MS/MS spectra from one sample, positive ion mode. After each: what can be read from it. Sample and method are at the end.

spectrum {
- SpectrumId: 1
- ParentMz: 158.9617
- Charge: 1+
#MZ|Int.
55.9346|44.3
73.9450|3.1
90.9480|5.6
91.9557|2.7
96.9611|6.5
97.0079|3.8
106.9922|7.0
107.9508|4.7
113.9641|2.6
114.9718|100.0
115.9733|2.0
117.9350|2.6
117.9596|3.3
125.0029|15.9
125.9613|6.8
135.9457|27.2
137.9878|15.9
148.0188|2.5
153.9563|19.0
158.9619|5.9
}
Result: Reads as inorganic or metal-containing ion. RT = 3.7 min Energy setting: 30.

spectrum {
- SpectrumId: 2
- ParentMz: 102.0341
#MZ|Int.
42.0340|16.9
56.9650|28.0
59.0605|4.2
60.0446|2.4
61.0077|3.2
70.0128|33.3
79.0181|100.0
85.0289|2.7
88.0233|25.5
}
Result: No formula scored well. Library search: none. RT = 3.7 min Energy setting: 30.

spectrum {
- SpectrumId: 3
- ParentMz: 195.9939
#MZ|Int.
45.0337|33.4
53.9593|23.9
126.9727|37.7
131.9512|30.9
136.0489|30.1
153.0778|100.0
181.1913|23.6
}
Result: No formula scored well. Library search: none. RT = 3.8 min Energy setting: 30.

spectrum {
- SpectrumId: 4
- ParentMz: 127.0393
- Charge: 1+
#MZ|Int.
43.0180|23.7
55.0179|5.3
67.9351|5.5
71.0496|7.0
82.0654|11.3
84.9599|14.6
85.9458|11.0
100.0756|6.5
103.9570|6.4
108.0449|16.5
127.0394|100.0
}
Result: Composition C6H7O3+; not identified further. RT = 3.7 min Energy setting: 30.

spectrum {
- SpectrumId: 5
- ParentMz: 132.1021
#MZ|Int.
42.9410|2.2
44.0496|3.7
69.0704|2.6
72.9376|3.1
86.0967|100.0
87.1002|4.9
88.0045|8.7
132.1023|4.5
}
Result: [M+H]+ of C6H13NO2; probably Leucine, CC(C)CC(N)C(=O)O or a near isomer. Class: Carboxylic acids and derivatives. RT = 3.7 min Energy setting: 30.
Ranked candidates for C6H13NO2 [M+H]+: Leucine, CC(C)CC(N)C(=O)O, p=0.80; not listed, p=0.20
Assigned peaks: m/z 86.0967 C5H12N+ (loss of CH2O2); m/z 132.1023 C6H14NO2+ (precursor)

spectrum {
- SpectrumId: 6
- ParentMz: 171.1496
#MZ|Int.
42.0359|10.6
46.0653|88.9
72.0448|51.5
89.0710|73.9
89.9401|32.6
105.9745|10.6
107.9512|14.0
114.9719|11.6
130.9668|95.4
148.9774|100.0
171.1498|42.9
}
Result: Ion formula probably C9H19N2O+. RT = 3.8 min Energy setting: 30.

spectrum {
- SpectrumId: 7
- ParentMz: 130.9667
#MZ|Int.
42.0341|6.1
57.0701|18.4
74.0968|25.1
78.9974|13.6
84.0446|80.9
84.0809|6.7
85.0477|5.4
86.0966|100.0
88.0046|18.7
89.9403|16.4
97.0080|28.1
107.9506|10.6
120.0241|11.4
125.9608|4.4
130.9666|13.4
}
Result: No formula scored well. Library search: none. RT = 3.8 min Energy setting: 30.

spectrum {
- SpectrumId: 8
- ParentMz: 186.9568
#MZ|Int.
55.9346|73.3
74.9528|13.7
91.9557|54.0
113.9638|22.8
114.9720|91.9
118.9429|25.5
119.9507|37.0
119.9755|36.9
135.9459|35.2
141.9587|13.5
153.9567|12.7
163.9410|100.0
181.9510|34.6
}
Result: Reads as inorganic or metal-containing ion. RT = 3.7 min Energy setting: 30.

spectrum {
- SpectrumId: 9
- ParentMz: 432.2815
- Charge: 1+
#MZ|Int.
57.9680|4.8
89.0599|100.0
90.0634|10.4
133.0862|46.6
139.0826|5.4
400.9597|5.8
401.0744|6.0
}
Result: [M+NH4]+ of C18H38O10, probably Nonaethylene glycol, OCCOCCOCCOCCOCCOCCOCCOCCOCCO. Class: Organooxygen compounds. RT = 3.7 min Energy setting: 30.
Ranked candidates for C18H38O10 [M+NH4]+: Nonaethylene glycol, OCCOCCOCCOCCOCCOCCOCCOCCOCCO, p=0.83; not listed, p=0.17
Assigned peaks: m/z 89.0599 C4H9O2+ from *CCOCCO; m/z 133.0862 C6H13O3+ from *CCOCCOCCO

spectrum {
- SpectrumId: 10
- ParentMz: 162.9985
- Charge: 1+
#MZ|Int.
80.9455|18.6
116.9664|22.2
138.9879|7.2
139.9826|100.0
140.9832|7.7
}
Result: Reads as inorganic or metal-containing ion. RT = 3.7 min Energy setting: 30.

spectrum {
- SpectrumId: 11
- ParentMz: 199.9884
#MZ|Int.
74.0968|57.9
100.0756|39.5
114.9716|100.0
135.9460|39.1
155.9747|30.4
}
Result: Reads as inorganic or metal-containing ion. RT = 3.8 min Energy setting: 30.

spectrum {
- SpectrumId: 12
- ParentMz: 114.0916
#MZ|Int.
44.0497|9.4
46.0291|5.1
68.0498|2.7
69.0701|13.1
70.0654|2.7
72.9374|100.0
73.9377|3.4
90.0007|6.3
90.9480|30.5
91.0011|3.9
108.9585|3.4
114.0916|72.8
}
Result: Ion formula probably C6H12NO+. The spectrum may be mixed. RT = 3.7 min Energy setting: 30.

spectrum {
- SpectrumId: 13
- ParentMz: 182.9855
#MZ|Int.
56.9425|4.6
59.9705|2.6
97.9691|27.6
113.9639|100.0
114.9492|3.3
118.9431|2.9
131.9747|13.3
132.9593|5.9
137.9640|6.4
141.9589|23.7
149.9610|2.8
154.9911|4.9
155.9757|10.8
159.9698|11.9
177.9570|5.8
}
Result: Reads as inorganic or metal-containing ion. RT = 3.7 min Energy setting: 30.

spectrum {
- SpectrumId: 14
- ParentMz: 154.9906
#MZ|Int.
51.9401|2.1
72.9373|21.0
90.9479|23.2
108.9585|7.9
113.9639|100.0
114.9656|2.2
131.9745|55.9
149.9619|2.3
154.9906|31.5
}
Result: Reads as inorganic or metal-containing ion. RT = 3.8 min Energy setting: 30.

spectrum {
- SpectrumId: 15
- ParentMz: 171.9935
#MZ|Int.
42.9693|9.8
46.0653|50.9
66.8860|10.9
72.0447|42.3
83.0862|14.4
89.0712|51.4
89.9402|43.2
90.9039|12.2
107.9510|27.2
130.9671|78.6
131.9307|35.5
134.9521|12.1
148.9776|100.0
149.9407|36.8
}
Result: Reads as inorganic or metal-containing ion. RT = 3.7 min Energy setting: 30.

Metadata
Sample origin: Chryseobacterium timonianum
Mass spectrometer: Thermo Orbitrap Exploris 120
This injection: method: positive ion mode; group: psychrophile; treatment: psychrophilic isolate inoculated, 6.5 C for 10 days; material: sterilized milk culture; strain: isolate C5; chromatography: Reversed phase; ACQUITY UPLC HSS T3 (150 x 2.1mm,1.8um)
Project: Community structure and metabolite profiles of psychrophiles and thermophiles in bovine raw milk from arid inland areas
